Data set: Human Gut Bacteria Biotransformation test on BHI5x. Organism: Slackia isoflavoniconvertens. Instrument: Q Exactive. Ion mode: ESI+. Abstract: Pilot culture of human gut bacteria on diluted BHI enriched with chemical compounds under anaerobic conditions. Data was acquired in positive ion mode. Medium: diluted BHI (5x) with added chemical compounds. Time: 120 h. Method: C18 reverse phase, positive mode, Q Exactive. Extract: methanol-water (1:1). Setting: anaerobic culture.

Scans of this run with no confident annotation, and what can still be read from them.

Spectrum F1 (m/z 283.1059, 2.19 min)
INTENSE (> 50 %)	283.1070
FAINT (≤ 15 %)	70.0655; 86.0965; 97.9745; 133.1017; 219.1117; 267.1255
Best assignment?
Best ion formula, uncertain: C14H16N2NaO3+. Confidence 0.50.

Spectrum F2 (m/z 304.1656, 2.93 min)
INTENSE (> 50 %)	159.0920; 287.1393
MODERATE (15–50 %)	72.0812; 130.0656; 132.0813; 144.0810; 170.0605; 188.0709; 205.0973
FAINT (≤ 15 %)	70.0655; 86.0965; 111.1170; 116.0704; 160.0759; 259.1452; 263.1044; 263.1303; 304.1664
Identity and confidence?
Likely tryptophylvaline, CC(C)C(NC(=O)C(N)Cc1c[nH]c2ccccc12)C(=O)O or a close isomer (C16H21N3O3, [M+H]+). Likely class: Carboxylic acids and derivatives. Confidence 0.74.
Possible structures for C16H21N3O3 [M+H]+ (probability): tryptophylvaline, CC(C)C(NC(=O)C(N)Cc1c[nH]c2ccccc12)C(=O)O 0.74; other 0.26

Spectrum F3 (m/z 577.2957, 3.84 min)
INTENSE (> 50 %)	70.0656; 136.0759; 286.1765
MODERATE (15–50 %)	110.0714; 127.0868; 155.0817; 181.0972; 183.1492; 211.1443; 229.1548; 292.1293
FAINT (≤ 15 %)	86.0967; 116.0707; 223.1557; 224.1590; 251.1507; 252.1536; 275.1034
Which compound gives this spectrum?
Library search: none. No confident formula. Small ions: 155.0817 C7H11N2O2+, 136.0759 C8H10NO+, 127.0868 C6H11N2O+, 110.0714 C5H8N3+, 70.0656 C4H8N+. Commonly read as 136.0759 (tyrosine immonium), 110.0714 (histidine immonium), 70.0656 (proline immonium), though other structures fit.

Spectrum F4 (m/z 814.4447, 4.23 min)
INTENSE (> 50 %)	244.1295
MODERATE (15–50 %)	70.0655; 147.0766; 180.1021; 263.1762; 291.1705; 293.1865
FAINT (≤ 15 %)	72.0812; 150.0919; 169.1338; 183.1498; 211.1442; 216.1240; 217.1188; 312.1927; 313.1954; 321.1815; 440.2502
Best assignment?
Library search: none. No confident formula. Small ions: 169.1338 C9H17N2O+, 150.0919 C9H12NO+, 147.0766 C5H11N2O3+, 72.0812 C4H10N+, 70.0655 C4H8N+. Commonly read as 70.0655 (proline immonium), though other structures fit.

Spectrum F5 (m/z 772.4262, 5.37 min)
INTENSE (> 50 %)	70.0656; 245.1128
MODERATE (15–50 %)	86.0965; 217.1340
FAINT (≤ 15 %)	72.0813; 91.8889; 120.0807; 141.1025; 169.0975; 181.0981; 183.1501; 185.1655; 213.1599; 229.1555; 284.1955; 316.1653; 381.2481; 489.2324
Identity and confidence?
Ion C38H58N7O10+, likely [M+H]+ of C38H57N7O10; structure open. Likely class: Polypeptides. Confidence 0.89.
Possible structures for C38H57N7O10 [M+H]+ (probability): CC(C)CC(N)C(=O)NC(C(=O)NC(C)C(=O)N1CCCC1C(=O)NC(Cc1ccccc1)C(=O)N1CCCC1C(=O)NC(CCC(=O)O)C(=O)O)C(C)C (in silico) 0.13; other 0.87

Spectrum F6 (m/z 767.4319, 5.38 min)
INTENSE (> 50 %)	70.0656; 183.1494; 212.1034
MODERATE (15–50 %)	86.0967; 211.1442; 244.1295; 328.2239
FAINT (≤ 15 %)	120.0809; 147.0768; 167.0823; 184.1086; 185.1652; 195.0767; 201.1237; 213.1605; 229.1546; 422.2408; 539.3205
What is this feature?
Best ion formula, uncertain: C35H59N8O11+. Confidence 0.64.

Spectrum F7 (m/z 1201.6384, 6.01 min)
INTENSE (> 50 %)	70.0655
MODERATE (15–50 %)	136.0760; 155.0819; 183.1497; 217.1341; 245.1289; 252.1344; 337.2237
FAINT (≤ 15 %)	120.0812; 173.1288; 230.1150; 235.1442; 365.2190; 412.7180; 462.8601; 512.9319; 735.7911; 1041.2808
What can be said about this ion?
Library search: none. No confident formula. Small ions: 173.1288 C8H17N2O2+, 155.0819 C7H11N2O2+, 136.0760 C8H10NO+, 120.0812 C8H10N+, 70.0655 C4H8N+. Commonly read as 136.0760 (tyrosine immonium), 70.0655 (proline immonium), though other structures fit.

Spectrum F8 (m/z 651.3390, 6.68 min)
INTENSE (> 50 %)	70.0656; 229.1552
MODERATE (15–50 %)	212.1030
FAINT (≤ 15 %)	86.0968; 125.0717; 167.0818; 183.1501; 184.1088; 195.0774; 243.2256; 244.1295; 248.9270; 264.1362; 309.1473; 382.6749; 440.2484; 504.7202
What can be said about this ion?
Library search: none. No confident formula. Small ions: 167.0818 C8H11N2O2+, 70.0656 C4H8N+. Commonly read as 70.0656 (proline immonium), though other structures fit.

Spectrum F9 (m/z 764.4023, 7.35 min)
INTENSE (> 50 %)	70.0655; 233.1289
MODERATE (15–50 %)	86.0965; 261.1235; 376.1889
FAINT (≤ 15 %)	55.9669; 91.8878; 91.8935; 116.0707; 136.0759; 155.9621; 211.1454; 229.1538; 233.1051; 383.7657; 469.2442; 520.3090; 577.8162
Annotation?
Ion C39H54N7O9+, likely [M+H]+ of C39H53N7O9; structure open. Confidence 0.74.

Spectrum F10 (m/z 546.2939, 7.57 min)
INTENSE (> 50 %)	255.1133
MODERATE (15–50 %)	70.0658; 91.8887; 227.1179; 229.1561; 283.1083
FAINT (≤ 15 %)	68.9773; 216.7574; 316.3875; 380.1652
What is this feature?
Ion C27H40N5O7+, likely [M+NH4]+ of C27H36N4O7; structure open. Another ion of the same compound would help confirm this. Confidence 0.80.

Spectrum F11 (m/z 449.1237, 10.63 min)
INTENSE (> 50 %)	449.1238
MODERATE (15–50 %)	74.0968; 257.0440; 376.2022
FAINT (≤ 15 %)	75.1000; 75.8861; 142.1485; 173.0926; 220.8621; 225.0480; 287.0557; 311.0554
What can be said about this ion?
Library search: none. No confident formula. Small ions: 173.0926 C7H13N2O3+, 74.0968 C4H12N+.

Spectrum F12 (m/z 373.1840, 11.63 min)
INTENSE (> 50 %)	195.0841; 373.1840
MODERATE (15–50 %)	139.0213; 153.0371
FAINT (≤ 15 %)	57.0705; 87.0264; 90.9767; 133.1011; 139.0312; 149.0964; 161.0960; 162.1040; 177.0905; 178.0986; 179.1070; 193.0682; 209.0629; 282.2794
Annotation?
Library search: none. Candidate ion formulas, none certain: C22H29O3S+, score 0.45. Small ions: 161.0960 C11H13O+, 149.0964 C10H13O+, 133.1011 C10H13+.

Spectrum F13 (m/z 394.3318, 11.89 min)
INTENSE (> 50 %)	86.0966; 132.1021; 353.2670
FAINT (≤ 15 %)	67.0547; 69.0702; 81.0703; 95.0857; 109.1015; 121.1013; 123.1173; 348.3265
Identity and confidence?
A weak lead: FA 18:2 amide of leucine, C24H43NO3, [M+H]+. Confidence 0.62.

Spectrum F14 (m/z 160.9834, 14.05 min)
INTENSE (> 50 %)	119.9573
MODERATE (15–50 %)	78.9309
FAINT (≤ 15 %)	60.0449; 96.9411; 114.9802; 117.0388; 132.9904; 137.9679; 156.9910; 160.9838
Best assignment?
Reads as inorganic or metal-containing ion. Confidence 0.80.
